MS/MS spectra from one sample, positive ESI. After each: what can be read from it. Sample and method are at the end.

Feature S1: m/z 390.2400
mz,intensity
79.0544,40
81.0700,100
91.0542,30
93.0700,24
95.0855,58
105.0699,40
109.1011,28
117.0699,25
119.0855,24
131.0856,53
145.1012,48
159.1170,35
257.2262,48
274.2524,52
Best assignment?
Fragments with one fitting formula: 159.1170 C12H15+, 131.0856 C10H11+, 119.0855 C9H11+, 117.0699 C9H9+, 109.1011 C8H13+, 105.0699 C8H9+, 95.0855 C7H11+, 93.0700 C7H9+, 91.0542 C7H7+, 81.0700 C6H9+, 79.0544 C6H7+. Possible markers: 91.0542 (benzyl or tropylium). Ranked ion formulas (unconfirmed): C19H37NO5P+ (score 0.50, explains 94%). Observed at 9.4 min.

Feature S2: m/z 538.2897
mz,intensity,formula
79.0545,6,C6H7+
81.0700,7,C6H9+
86.0965,37,C5H12N+
91.0542,7,C7H7+
93.0699,8,C7H9+
95.0856,7,C7H11+
105.0699,5,C8H9+
119.0855,8,C9H11+
121.1014,7,C9H13+
146.9818,100,C2H5NaO4P+
333.2423,15,C21H33O3+
355.2247,21,
479.2169,71,C23H37NaO7P+ loss of C3H9N
538.2910,29,precursor
Best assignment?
Ion C26H46NNaO7P+, likely [M+Na]+ of C26H46NO7P; structure open. Likely class: Glycerophospholipids. Observed at 9.4 min.

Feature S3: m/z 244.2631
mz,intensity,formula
83.0856,10,C6H11+
97.1012,9,C7H13+
226.2531,100,C15H32N+ loss of H2O
244.2635,13,precursor
Which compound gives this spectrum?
A weak lead: SPB 15:0;O, C15H33NO, [M+H]+. Observed at 9.7 min.

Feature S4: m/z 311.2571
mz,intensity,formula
81.0700,51,C6H9+
83.0857,22,C6H11+
93.0699,23,C7H9+
95.0857,44,C7H11+
97.1013,22,C7H13+
109.1014,18,C8H13+
121.1012,28,C9H13+
123.1168,9,C9H15+
135.1168,28,C10H15+
153.0910,17,C9H13O2+
209.1163,51,
237.1105,40,
293.2667,19,
311.2576,100,precursor
Identity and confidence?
Composition C19H35O3+; not identified further. Observed at 9.6 min.

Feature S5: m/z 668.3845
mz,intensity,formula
81.0700,30,C6H9+
85.0285,21,C4H5O2+
91.0390,21,C3H7O3+
95.0855,38,C7H11+
109.1013,20,C8H13+
121.1012,20,C9H13+
123.1169,16,C9H15+
133.1011,16,
135.1169,22,C10H15+
145.0496,17,C6H9O4+
161.1325,16,C12H17+
217.1952,97,C16H25+
235.2056,100,C16H27O+
309.2413,46,C19H33O3+
Which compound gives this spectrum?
Best ion formula, uncertain: C31H58NO14+. Observed at 9.4 min.

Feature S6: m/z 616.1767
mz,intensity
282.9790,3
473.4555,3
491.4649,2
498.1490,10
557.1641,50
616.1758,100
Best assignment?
Ranked ion formulas (unconfirmed): C28H30N3O13+ (score 0.12, explains 76%). Observed at 9.5 min.

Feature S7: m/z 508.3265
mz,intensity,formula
86.0965,5,C5H12N+
104.1070,100,C5H14NO+
132.1019,24,C6H14NO2+
178.1076,5,C7H16NO4+
508.3271,73,precursor
Annotation?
[M+H]+ of C28H45NO7; probably CCC=CCC=CCC=CCC=CCC=CCC(=O)OCC(O)COC(OCC[N+](C)(C)C)C(=O)[O-] or a near isomer. Observed at 9.5 min.
Structure candidates for C28H45NO7 [M+H]+, most likely first: CCC=CCC=CCC=CCC=CCC=CCC(=O)OCC(O)COC(OCC[N+](C)(C)C)C(=O)[O-], p=71%; something else, p=29%

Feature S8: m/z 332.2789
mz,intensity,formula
83.0857,13,C6H11+
91.0541,10,C7H7+
93.0699,12,C7H9+
95.0856,43,C7H11+
97.0649,9,C6H9O+
107.0855,36,C8H11+
109.1012,22,C8H13+
119.0857,9,C9H11+
121.1011,30,C9H13+
125.0962,7,C8H13O+
135.1168,100,C10H15+
149.1325,10,C11H17+
153.1271,26,C10H17O+
191.1794,36,
What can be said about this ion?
Ion C18H38NO4+, likely [M+NH4]+ of C18H34O4; structure open. Observed at 9.6 min.
Structure candidates for C18H34O4 [M+NH4]+, most likely first: CC(C)CC(C)(C#CC(C)(CC(C)C)OCCO)OCCO, p=29%; something else, p=71%

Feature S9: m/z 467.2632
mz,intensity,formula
79.0544,46,C6H7+
81.0700,31,C6H9+
85.0285,65,C4H5O2+
91.0390,46,C3H7O3+
91.0542,100,C7H7+
93.0699,47,C7H9+
97.0284,54,C5H5O2+
105.0699,59,C8H9+
119.0855,28,C9H11+
121.1011,28,C9H13+
127.0389,27,C6H7O3+
131.0855,31,C10H11+
133.1011,51,
305.2104,38,C19H29O3+
Which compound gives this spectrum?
Probably MGMG 16:4, C25H40O9, as [M+H-H2O]+. Observed at 9.1 min.

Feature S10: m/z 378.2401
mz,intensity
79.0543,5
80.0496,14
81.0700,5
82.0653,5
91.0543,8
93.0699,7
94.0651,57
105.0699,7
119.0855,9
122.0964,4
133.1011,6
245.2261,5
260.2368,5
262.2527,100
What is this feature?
Composition C18H37NO5P+; not identified further. Observed at 9.4 min.

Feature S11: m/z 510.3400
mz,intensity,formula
86.0965,4,C5H12N+
104.1069,100,C5H14NO+
132.1018,23,C6H14NO2+
178.1073,6,C7H16NO4+
510.3439,78,precursor
Which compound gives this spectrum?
[M+H]+ of C28H47NO7; probably LDGCC 18:4, CCC=CCC=CCC=CCC=CCCCCC(=O)OCC(O)COC(OCC[N+](C)(C)C)C(=O)[O-] or a near isomer. Likely class: Fatty Acyls. Observed at 9.6 min.
Structure candidates for C28H47NO7 [M+H]+, most likely first: LDGCC 18:4, CCC=CCC=CCC=CCC=CCCCCC(=O)OCC(O)COC(OCC[N+](C)(C)C)C(=O)[O-], p=78%; something else, p=22%

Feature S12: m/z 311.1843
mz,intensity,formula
111.0440,5,C6H7O2+
153.0546,9,C8H9O3+
181.0494,4,C9H9O4+
181.1223,3,
191.1065,5,C12H15O2+
209.1172,100,C12H17O3+
237.1120,71,C13H17O4+ loss of C4H10O
255.1225,13,C13H19O5+ loss of C4H8
293.1742,6,C17H25O4+ loss of H2O
311.1852,5,precursor
Which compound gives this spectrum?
Ion C17H27O5+, likely [M+H]+ of C17H26O5; structure open. Observed at 9.2 min.

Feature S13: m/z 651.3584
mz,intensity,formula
81.0700,51,C6H9+
91.0390,18,C3H7O3+
95.0856,62,C7H11+
109.1012,35,C8H13+
121.1012,31,C9H13+
123.1168,23,C9H15+
133.1012,21,
135.1168,32,C10H15+
137.1325,22,C10H17+
147.1169,19,C11H15+
161.1325,26,C12H17+
217.1954,100,C16H25+
235.2057,97,C16H27O+
309.2419,80,C19H33O3+
Identity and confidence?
Best ion formula, uncertain: C31H55O14+. Observed at 9.3 min.

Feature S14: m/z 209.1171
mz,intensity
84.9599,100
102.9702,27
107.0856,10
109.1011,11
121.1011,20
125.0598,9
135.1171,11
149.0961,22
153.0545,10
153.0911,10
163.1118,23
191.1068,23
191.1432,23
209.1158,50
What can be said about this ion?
Composition C12H17O3+; not identified further. Observed at 9.3 min.

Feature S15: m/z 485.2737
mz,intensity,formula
91.0542,59,C7H7+
93.0699,41,C7H9+
104.1071,100,
105.0698,69,C8H9+
119.0856,58,C9H11+
121.1013,62,C9H13+
131.0855,59,C10H11+
133.1012,99,
135.1168,47,C10H15+
145.1012,55,
147.1169,76,C11H15+
171.1168,57,C13H15+
213.1639,92,C16H21+
231.1742,57,C16H23O+
Annotation?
Composition C25H41O9+; not identified further. Observed at 9.3 min.

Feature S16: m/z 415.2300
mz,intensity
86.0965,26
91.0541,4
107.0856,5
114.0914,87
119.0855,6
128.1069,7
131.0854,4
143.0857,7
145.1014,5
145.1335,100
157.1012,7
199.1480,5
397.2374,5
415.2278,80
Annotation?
Fragments with one fitting formula: 157.1012 C12H13+, 145.1335 C7H17N2O+, 143.0857 C11H11+, 128.1069 C7H14NO+, 119.0855 C9H11+, 114.0914 C6H12NO+, 107.0856 C8H11+, 86.0965 C5H12N+. Possible markers: 86.0965 (leucine or isoleucine immonium). Ranked ion formulas (unconfirmed): C17H31N6O6+ (score 0.28, explains 91%). Observed at 9.3 min.

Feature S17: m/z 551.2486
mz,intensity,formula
115.0366,6,C3H8NaO3+
149.0208,5,
230.9932,8,
249.0040,6,
325.2346,100,C17H34NaO4+
341.0512,11,C9H18NaO10S+
551.2453,12,precursor
Best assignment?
Probably SQMG 14:0, C23H44O11S, as [M+Na]+. Observed at 9.6 min.

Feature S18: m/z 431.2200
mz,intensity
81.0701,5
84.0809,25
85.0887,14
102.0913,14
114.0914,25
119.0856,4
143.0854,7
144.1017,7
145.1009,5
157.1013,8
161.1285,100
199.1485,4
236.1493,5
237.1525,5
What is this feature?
Fragments with one fitting formula: 161.1285 C7H17N2O2+, 157.1013 C12H13+, 144.1017 C7H14NO2+, 143.0854 C11H11+, 114.0914 C6H12NO+, 102.0913 C5H12NO+, 84.0809 C5H10N+. Possible markers: 84.0809 (lysine or pipecolate immonium). Ranked ion formulas (unconfirmed): C20H35N2O6S+ (score 0.10, explains 97%). Observed at 9.3 min.

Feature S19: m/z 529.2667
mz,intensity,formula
81.0700,11,C6H9+
83.0856,5,C6H11+
85.1012,12,C6H13+
95.0855,22,C7H11+
97.1012,7,C7H13+
109.1012,13,C8H13+
111.1169,6,C8H15+
123.1167,7,C9H15+
137.1327,4,
211.2057,27,C14H27O+
229.2160,8,C14H29O2+
285.2419,100,C17H33O3+
303.2521,4,
Identity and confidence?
Probably SQMG 14:0, C23H44O11S, as [M+H]+. Observed at 9.6 min.

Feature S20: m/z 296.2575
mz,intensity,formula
79.0544,13,C6H7+
80.0496,12,C5H6N+
81.0700,24,C6H9+
82.0652,15,C5H8N+
86.0601,16,C4H8NO+
93.0698,11,C7H9+
95.0855,26,C7H11+
107.0855,17,C8H11+
109.1013,15,C8H13+
121.1012,21,C9H13+
123.1167,10,C9H15+
248.2376,10,C17H30N+ loss of CH4O2
260.2371,10,C18H30N+ loss of 2 H2O
278.2474,100,C18H32NO+ loss of H2O
What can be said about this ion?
A weak lead: SPB 18:3;O2, C18H33NO2, [M+H]+. Observed at 9.5 min.

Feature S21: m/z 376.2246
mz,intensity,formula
79.0544,29,C6H7+
81.0700,45,C6H9+
83.0856,12,C6H11+
95.0855,42,C7H11+
96.0808,14,C6H10N+
105.0699,11,C8H9+
109.1012,32,C8H13+
117.0698,16,C9H9+
119.0855,15,C9H11+
123.1168,21,C9H15+
131.0856,21,C10H11+
145.1011,16,
243.2108,15,
260.2370,100,
What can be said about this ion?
Best ion formula, uncertain: C18H35NO5P+. Observed at 9.2 min.

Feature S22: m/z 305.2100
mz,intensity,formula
79.0544,33,C6H7+
81.0700,23,C6H9+
91.0542,51,C7H7+
93.0699,34,C7H9+
105.0699,62,C8H9+
107.0855,24,C8H11+
119.0855,22,C9H11+
121.1012,27,C9H13+
131.0855,26,C10H11+
133.1012,32,
145.1012,22,
147.1168,39,C11H15+
213.1638,48,C16H21+ loss of C3H8O3
305.2102,100,precursor
What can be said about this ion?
A weak lead: MG 16:4, C19H30O4, [M+H-H2O]+. Observed at 9.1 min.

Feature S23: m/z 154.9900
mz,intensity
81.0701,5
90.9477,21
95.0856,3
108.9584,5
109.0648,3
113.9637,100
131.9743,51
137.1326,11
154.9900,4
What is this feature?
Reads as iron adduct ion (FeC4H7N2O+). Observed at 9.6 min.

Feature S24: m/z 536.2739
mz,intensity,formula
86.0965,19,C5H12N+
104.1070,100,C5H14NO+
146.9817,16,C2H5NaO4P+
477.2013,69,C23H35NaO7P+ loss of C3H9N
536.2754,12,precursor
Identity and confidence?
A weak lead: LPC 18:5, C26H44NO7P, [M+Na]+. Observed at 9.4 min.

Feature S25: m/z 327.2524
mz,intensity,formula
81.0700,85,C6H9+
93.0699,25,C7H9+
95.0855,100,C7H11+
109.1012,58,C8H13+
119.0856,25,C9H11+
121.1012,41,C9H13+
123.1168,29,C9H15+
133.1012,34,
135.1168,41,C10H15+
147.1169,26,C11H15+
161.1326,29,C12H17+
217.1953,88,C16H25+
235.2056,57,C16H27O+ loss of C3H8O3
309.2417,45,C19H33O3+ loss of H2O
Annotation?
A weak lead: MG 16:2, C19H34O4, [M+H]+. Observed at 9.3 min.

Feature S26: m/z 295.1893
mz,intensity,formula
85.0285,76,C4H5O2+
95.0859,13,C7H11+
101.0235,25,C4H5O3+
133.1011,22,
139.1117,16,C9H15O+
147.1167,13,C11H15+
165.0554,13,C9H9O3+
174.1278,28,
175.1122,41,C12H15O+
193.1226,21,C12H17O2+
221.1175,100,C13H17O3+ loss of C4H10O
239.1285,16,C13H19O4+ loss of C4H8
254.1153,15,
277.1799,14,C17H25O3+ loss of H2O
What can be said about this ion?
Ion C17H27O4+, likely [M+H]+ of C17H26O4; structure open. Observed at 9.6 min.

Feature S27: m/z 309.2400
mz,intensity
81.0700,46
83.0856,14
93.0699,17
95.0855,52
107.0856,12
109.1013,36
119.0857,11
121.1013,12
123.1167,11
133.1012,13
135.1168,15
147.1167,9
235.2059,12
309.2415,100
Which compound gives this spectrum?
Fragments with one fitting formula: 109.1013 C8H13+, 107.0856 C8H11+, 95.0855 C7H11+, 93.0699 C7H9+, 83.0856 C6H11+, 81.0700 C6H9+. Ranked ion formulas (unconfirmed): C17H34NaO3+ (score 0.08, explains 97%). Observed at 9.3 min.

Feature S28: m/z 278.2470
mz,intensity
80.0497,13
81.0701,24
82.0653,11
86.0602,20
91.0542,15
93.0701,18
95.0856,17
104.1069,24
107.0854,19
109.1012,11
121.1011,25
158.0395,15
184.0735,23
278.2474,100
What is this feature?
Ranked ion formulas (unconfirmed): C18H32NO+ (score 0.86, explains 84%). The first would be C18H31NO as [M+H]+. If C18H32NO+: assigned ions: 121.1011 C9H13+, 109.1012 C8H13+, 107.0854 C8H11+, 104.1069 C5H14NO+, 95.0856 C7H11+, 93.0701 C7H9+, 91.0542 C7H7+, 86.0602 C4H8NO+, 82.0653 C5H8N+, 81.0701 C6H9+, 80.0497 C5H6N+. Observed at 9.5 min.

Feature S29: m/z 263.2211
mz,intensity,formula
81.0701,7,C6H9+
89.0597,100,
91.0542,6,C7H7+
93.0698,6,C7H9+
95.0856,4,
105.0698,6,C8H9+
107.0702,6,C4H11O3+ from *OCCOCCO
107.0852,6,C8H11+
119.0854,8,C9H11+
121.1013,4,
131.0858,4,
133.0858,20,
151.0965,26,C6H15O4+ from *OCCOCCOCCO
156.0357,6,
Best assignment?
Likely 2-[2-(2-octoxyethoxy)ethoxy]ethanol, CCCCCCCCOCCOCCOCCO (C14H30O4, [M+H]+). Likely class: Organooxygen compounds. Observed at 9.5 min.
Structure candidates for C14H30O4 [M+H]+, most likely first: 2-[2-(2-octoxyethoxy)ethoxy]ethanol, CCCCCCCCOCCOCCOCCO, p=73%; 2-[2-[2-(2-ethylhexoxy)ethoxy]ethoxy]ethanol, CCCCC(CC)COCCOCCOCCO, p=3%; something else, p=24%

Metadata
Source given for the study: environmental samples
MS platform: Q Exactive
Latitude and longitude as deposited: 34.85 N, 121.59 W
Method: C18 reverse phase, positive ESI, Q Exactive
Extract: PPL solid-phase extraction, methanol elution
Material: seawater dissolved organic matter
Dataset: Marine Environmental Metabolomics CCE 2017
